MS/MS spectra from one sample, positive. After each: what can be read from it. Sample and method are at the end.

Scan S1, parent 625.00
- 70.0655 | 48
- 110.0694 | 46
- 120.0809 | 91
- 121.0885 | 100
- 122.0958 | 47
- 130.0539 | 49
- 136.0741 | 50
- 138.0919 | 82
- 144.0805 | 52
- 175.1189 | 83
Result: Reads as inorganic or metal-containing ion. A better scan would help confirm this. It comes off at 141 s.

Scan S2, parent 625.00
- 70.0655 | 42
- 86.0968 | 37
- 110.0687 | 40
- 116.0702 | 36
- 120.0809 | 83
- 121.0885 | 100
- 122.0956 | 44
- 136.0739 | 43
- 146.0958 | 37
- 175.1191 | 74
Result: Reads as inorganic or metal-containing ion. A better scan would help confirm this. It comes off at 142 s.

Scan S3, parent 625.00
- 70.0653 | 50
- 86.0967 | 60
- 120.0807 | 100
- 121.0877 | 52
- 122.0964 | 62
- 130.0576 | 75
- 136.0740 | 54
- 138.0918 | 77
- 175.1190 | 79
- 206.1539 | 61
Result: Reads as inorganic or metal-containing ion. A better scan would help confirm this. It comes off at 137 s.

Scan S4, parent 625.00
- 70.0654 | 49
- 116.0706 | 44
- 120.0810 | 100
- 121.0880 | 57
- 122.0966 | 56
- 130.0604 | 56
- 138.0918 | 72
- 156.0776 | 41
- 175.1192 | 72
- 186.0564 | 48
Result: Reads as inorganic or metal-containing ion. A better scan would help confirm this. It comes off at 138 s.

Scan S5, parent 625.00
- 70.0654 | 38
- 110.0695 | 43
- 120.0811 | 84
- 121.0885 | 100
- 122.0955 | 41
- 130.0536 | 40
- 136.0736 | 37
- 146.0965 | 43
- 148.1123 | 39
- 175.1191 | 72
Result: Reads as inorganic or metal-containing ion. A better scan would help confirm this. It comes off at 142 s.

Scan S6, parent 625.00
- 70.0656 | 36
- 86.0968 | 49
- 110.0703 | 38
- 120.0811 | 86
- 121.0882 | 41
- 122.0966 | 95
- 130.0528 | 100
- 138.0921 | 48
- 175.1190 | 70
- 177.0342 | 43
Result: Reads as inorganic or metal-containing ion. A better scan would help confirm this. It comes off at 135 s.

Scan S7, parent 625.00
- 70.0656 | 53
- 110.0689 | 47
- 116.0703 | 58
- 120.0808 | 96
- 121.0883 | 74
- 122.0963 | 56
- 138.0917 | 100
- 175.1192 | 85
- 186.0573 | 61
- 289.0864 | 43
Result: Reads as inorganic or metal-containing ion. A better scan would help confirm this. It comes off at 139 s.

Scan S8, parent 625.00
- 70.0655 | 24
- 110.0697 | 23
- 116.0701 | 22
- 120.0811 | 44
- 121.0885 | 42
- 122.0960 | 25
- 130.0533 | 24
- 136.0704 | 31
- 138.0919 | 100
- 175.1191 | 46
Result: Reads as inorganic or metal-containing ion. A better scan would help confirm this. It comes off at 140 s.

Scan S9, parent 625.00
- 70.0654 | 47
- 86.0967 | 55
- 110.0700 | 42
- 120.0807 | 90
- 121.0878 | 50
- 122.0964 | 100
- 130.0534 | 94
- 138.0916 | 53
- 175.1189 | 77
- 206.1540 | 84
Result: Reads as inorganic or metal-containing ion. A better scan would help confirm this. It comes off at 134 s.

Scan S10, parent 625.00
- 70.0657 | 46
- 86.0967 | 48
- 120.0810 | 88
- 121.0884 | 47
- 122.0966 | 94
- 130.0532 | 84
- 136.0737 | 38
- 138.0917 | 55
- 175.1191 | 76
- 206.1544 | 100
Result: Reads as inorganic or metal-containing ion. A better scan would help confirm this. It comes off at 134 s.

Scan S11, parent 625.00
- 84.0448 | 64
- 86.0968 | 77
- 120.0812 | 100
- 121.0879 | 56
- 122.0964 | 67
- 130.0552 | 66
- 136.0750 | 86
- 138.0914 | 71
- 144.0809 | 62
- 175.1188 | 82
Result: Reads as inorganic or metal-containing ion. A better scan would help confirm this. It comes off at 137 s.

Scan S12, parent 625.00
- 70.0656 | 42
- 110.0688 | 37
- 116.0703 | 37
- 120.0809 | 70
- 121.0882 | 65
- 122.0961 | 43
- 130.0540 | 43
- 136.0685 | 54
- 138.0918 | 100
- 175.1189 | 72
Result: Reads as inorganic or metal-containing ion. A better scan would help confirm this. It comes off at 140 s.

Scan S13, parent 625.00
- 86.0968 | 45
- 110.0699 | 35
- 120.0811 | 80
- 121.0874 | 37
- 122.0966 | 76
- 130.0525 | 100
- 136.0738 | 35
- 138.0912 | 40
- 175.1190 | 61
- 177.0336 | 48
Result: Reads as inorganic or metal-containing ion. A better scan would help confirm this. It comes off at 135 s.

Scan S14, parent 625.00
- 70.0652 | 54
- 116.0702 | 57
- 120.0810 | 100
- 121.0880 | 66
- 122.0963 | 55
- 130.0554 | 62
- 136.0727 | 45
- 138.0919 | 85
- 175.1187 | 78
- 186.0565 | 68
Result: Reads as inorganic or metal-containing ion. A better scan would help confirm this. It comes off at 139 s.

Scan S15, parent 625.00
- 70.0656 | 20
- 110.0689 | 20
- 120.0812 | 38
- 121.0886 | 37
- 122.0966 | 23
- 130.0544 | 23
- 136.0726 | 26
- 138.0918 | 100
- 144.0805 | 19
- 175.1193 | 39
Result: Reads as inorganic or metal-containing ion. A better scan would help confirm this. It comes off at 141 s.

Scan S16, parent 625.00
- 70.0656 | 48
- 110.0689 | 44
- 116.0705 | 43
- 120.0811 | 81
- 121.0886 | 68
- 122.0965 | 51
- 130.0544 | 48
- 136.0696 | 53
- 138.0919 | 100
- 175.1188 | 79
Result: Reads as inorganic or metal-containing ion. A better scan would help confirm this. It comes off at 139 s.

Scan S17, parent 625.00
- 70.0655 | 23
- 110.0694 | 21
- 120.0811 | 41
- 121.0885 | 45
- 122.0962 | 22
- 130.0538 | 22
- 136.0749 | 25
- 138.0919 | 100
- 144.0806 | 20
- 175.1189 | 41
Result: Reads as inorganic or metal-containing ion. A better scan would help confirm this. It comes off at 141 s.

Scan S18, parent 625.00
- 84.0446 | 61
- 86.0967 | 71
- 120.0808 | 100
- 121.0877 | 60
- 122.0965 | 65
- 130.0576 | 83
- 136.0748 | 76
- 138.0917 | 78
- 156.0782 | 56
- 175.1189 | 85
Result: Reads as inorganic or metal-containing ion. A better scan would help confirm this. It comes off at 137 s.

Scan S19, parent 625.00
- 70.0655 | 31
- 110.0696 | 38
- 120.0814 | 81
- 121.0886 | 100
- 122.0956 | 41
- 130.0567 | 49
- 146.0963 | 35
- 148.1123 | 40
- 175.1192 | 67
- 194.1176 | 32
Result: Reads as inorganic or metal-containing ion. A better scan would help confirm this. It comes off at 143 s.

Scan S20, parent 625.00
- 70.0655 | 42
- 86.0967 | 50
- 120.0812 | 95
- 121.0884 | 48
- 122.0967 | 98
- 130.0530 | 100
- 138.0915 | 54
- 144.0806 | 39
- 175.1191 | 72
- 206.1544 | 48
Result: Reads as inorganic or metal-containing ion. A better scan would help confirm this. It comes off at 134 s.

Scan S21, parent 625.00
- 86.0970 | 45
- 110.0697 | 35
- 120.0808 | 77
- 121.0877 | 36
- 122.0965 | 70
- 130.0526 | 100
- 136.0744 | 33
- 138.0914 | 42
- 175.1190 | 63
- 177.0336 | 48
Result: Reads as inorganic or metal-containing ion. A better scan would help confirm this. It comes off at 135 s.

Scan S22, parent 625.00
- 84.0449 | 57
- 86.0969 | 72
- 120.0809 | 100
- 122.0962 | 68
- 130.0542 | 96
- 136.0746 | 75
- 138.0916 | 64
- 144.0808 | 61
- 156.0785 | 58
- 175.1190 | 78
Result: Reads as inorganic or metal-containing ion. A better scan would help confirm this. It comes off at 136 s.

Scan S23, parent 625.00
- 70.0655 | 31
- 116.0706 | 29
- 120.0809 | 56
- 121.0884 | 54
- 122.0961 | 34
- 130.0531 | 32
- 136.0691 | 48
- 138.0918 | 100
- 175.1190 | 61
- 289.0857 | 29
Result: Reads as inorganic or metal-containing ion. A better scan would help confirm this. It comes off at 140 s.

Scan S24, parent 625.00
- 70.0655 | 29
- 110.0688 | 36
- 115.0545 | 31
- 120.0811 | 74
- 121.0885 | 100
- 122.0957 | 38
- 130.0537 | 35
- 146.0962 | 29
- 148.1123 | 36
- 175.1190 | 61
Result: Reads as inorganic or metal-containing ion. A better scan would help confirm this. It comes off at 143 s.

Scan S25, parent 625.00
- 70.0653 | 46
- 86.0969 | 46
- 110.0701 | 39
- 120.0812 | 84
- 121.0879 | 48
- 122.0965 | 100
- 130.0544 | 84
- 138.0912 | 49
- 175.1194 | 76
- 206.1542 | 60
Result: Reads as inorganic or metal-containing ion. A better scan would help confirm this. It comes off at 133 s.

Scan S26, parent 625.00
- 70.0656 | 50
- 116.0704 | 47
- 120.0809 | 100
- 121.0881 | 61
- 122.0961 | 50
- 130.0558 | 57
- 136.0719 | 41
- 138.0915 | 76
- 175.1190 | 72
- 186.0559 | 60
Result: Reads as inorganic or metal-containing ion. A better scan would help confirm this. It comes off at 138 s.

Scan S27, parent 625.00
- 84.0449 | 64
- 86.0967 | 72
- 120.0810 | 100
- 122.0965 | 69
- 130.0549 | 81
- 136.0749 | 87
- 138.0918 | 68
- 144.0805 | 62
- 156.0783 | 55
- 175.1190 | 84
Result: Reads as inorganic or metal-containing ion. A better scan would help confirm this. It comes off at 137 s.

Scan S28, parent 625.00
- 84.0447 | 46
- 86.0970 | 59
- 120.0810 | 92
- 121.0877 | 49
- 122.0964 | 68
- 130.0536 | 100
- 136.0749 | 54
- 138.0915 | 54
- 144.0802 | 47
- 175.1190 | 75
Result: Reads as inorganic or metal-containing ion. A better scan would help confirm this. It comes off at 136 s.

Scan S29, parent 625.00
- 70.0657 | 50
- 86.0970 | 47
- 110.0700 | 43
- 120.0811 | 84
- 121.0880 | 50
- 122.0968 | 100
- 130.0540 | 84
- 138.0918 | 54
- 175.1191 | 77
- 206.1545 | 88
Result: Reads as inorganic or metal-containing ion. A better scan would help confirm this. It comes off at 134 s.

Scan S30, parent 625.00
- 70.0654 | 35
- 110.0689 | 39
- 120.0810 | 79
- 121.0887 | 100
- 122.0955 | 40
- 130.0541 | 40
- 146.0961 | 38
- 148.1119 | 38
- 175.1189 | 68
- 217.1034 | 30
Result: Reads as inorganic or metal-containing ion. A better scan would help confirm this. It comes off at 143 s.

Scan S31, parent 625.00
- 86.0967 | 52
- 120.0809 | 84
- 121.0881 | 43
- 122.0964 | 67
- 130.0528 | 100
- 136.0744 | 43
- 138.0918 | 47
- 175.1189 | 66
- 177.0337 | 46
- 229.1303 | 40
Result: Reads as inorganic or metal-containing ion. A better scan would help confirm this. It comes off at 136 s.

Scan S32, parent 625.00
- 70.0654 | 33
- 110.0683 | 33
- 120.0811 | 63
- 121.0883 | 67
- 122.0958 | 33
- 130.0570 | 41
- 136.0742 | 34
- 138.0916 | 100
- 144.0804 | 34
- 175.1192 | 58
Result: Reads as inorganic or metal-containing ion. A better scan would help confirm this. It comes off at 141 s.

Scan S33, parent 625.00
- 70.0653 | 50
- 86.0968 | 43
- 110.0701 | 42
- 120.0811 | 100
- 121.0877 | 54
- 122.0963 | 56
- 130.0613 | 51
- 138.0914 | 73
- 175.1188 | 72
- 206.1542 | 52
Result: Reads as inorganic or metal-containing ion. A better scan would help confirm this. It comes off at 138 s.

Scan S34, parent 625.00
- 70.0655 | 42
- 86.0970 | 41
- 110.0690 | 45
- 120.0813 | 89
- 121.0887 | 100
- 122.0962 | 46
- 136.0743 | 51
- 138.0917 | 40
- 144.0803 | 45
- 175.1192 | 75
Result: Reads as inorganic or metal-containing ion. A better scan would help confirm this. It comes off at 142 s.

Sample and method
Source given for the study: cover crops
Preparation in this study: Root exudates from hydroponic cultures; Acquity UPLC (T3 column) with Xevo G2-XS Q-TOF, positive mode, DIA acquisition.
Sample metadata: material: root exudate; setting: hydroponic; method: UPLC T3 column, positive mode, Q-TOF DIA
Data set: CoverCrop RootExudates LCMS/MS DIA
Keywords: cover crops, root exudates
Accession: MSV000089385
